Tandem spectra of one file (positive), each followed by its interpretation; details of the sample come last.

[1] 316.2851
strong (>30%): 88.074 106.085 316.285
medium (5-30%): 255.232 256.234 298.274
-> Composition C18H38NO3+; not identified further. This scan alone may not settle the call. RT = 5.8 min

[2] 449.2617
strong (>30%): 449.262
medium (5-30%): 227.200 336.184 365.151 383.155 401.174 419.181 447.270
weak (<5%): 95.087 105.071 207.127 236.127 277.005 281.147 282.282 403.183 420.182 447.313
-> Ion formula probably C22H38N2NaO6+. This ion alone may not settle the call. RT = 5.8 min

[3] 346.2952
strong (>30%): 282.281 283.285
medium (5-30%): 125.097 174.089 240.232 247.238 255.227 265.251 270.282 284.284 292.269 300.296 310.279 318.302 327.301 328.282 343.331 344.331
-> Composition C19H40NO4+; not identified further. RT = 5.8 min

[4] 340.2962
strong (>30%): 282.280 [C18H36NO+ (loss of CH2N2O)]
medium (5-30%): 91.051 [C2H7N2O2+] 130.097 [C5H12N3O+] 199.040 283.282 326.307 340.297 [precursor]
weak (<5%): 88.077 113.069
-> Ion formula probably C19H38N3O2+. This scan alone may not settle the call. RT = 5.8 min

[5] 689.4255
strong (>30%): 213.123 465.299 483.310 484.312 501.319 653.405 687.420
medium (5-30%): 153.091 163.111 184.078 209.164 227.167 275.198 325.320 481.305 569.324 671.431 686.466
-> Ion formula probably C39H61O10+. This scan alone may not settle the call. RT = 5.8 min

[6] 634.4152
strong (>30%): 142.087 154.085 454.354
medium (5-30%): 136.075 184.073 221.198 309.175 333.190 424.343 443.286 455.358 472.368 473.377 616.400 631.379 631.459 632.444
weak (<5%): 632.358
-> Mass differences fit C6H12O6 to 454.354. Small ions: 142.087 C7H12NO2+. RT = 5.8 min

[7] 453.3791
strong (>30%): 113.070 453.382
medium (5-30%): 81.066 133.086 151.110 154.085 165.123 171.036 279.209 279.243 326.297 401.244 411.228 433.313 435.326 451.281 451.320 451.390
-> Small ions: 165.123 C6H17N2O3+, 133.086 C6H13O3+. Possible markers: 133.086 (polyethylene glycol unit). RT = 5.8 min

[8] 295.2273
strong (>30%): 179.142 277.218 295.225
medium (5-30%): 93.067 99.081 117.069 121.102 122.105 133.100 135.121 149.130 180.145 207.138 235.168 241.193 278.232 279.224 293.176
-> Composition C18H31O3+; not identified further. RT = 5.9 min

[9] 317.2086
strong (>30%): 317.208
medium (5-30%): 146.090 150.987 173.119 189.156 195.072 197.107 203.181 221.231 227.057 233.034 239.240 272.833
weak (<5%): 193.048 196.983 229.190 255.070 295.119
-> Ion formula probably C18H30NaO3+. This scan alone may not settle the call. RT = 5.9 min

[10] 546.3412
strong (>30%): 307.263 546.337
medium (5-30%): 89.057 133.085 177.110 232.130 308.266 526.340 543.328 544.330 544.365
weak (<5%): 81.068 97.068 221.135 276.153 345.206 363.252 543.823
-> Unassigned. RT = 5.9 min

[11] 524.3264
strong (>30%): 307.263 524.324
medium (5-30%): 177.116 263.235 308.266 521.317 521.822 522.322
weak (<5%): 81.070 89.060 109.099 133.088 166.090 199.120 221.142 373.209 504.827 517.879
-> Small ions: 89.060 C4H9O2+, 81.070 C6H9+. RT = 5.9 min

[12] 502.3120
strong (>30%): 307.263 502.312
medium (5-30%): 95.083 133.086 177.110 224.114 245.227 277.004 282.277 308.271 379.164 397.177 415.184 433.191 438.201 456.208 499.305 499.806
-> Ion formula probably C27H45NNaO6+. This scan alone may not settle the call. RT = 5.9 min

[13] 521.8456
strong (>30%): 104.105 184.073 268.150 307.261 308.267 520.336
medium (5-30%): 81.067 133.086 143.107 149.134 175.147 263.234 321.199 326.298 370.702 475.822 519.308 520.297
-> Small ions: 143.107 C8H15O2+, 133.086 C6H13O3+. Possible markers: 133.086 (polyethylene glycol unit). RT = 5.9 min

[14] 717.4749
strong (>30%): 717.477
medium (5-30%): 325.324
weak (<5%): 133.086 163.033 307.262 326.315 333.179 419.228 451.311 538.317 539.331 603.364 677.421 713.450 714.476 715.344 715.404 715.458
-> Small ions: 133.086 C6H13O3+. Possible markers: 133.086 (polyethylene glycol unit). RT = 5.9 min

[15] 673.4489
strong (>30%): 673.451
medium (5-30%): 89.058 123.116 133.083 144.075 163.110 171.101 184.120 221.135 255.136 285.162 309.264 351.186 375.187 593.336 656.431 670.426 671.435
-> Ion formula probably C34H66NaO11+. This spectrum alone may not be enough to confirm it. RT = 6.0 min

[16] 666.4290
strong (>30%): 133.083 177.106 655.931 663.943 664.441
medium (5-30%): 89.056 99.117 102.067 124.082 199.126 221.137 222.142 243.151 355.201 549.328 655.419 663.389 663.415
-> Small ions: 99.117 C7H15+. RT = 6.0 min

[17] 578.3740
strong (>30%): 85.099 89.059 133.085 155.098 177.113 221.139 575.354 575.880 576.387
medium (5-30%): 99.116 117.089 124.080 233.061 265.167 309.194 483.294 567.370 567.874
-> Small ions: 99.116 C7H15+. RT = 6.0 min

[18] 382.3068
strong (>30%): 144.076 [C5H10N3O2+]
medium (5-30%): 127.051 [C5H7N2O2+] 341.215 359.224 382.306 [precursor]
weak (<5%): 145.079
-> Ion formula probably C21H40N3O3+. This scan alone may not settle the call. RT = 6.0 min

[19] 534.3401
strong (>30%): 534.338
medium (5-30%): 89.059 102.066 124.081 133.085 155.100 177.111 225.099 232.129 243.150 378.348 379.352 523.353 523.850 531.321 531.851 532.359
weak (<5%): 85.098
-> Small ions: 102.066 C3H8N3O+. RT = 6.0 min

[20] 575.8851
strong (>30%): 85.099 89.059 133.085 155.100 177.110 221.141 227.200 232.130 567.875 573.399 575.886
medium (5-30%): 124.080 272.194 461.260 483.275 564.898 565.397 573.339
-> Not annotated. RT = 6.0 min

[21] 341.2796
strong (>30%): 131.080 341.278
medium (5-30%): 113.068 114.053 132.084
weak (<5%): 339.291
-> Composition C19H37N2O3+; not identified further. This scan alone may not settle the call. RT = 6.0 min

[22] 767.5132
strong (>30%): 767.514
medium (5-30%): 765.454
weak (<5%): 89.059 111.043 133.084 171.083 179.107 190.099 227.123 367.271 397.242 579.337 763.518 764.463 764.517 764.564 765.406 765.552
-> Ion formula probably C37H76NaO14+. This ion alone may not settle the call. RT = 6.0 min

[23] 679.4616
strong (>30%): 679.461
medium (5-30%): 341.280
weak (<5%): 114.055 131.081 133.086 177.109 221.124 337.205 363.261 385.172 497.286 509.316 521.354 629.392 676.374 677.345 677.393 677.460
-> Ion formula probably C33H68NaO12+. This ion alone may not settle the call. RT = 6.0 min

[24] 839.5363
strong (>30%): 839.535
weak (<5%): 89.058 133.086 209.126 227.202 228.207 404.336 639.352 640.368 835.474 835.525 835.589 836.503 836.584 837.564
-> Ion formula probably C40H80NaO16+. This ion alone may not settle the call. RT = 6.1 min

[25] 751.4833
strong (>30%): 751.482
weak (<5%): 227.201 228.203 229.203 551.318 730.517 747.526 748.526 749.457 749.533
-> Ion formula probably C36H72NaO14+. This scan alone may not settle the call. RT = 6.1 min
